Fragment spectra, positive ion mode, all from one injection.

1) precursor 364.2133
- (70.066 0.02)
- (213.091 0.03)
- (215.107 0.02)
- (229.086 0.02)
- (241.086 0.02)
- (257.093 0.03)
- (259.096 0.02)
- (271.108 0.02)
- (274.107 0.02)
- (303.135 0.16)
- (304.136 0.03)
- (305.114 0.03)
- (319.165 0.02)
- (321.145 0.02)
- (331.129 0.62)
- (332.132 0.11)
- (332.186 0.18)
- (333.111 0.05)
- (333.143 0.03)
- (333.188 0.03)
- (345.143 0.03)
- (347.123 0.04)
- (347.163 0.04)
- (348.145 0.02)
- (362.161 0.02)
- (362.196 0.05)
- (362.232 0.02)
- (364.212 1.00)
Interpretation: Tentative composition C20H30NO5+. A better scan would help confirm this. It comes off at 219 s.

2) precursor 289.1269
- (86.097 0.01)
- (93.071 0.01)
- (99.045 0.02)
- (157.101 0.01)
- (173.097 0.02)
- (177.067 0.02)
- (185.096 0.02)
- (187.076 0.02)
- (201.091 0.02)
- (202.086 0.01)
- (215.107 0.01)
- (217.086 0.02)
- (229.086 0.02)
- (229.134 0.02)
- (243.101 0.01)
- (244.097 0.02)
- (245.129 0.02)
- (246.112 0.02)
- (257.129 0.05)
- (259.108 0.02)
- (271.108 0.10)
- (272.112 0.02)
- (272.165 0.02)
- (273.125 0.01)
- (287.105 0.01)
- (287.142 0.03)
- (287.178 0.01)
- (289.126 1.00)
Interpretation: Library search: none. No formula scored well. Low-mass fragments fit 157.101 C12H13+, 99.045 C5H7O2+, 93.071 C7H9+, 86.097 C5H12N+. It comes off at 219 s.

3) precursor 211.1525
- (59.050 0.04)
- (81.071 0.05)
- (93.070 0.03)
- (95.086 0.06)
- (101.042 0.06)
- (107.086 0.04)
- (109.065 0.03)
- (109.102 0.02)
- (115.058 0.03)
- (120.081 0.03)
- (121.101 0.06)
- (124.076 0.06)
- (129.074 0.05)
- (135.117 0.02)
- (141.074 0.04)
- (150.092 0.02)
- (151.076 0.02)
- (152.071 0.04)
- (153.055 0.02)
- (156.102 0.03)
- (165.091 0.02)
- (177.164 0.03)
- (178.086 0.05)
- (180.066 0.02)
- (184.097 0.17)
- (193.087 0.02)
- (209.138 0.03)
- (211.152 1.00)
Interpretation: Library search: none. No formula scored well. Mass differences fit H2S to 177.164. Low-mass fragments fit 135.117 C10H15+, 121.101 C9H13+, 109.102 C8H13+, 107.086 C8H11+, 95.086 C7H11+, 93.070 C7H9+, 81.071 C6H9+. It comes off at 220 s.

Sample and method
Listed for the study as a whole: Synechococcus, environmental samples
Acquired on: Q Exactive HF-X
Preparation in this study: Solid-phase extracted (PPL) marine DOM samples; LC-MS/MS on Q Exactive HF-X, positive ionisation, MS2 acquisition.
Method: positive mode, MS2, Q Exactive HF-X
Project: DOM Interlab-LCMS 2021 - lab 18
Accession: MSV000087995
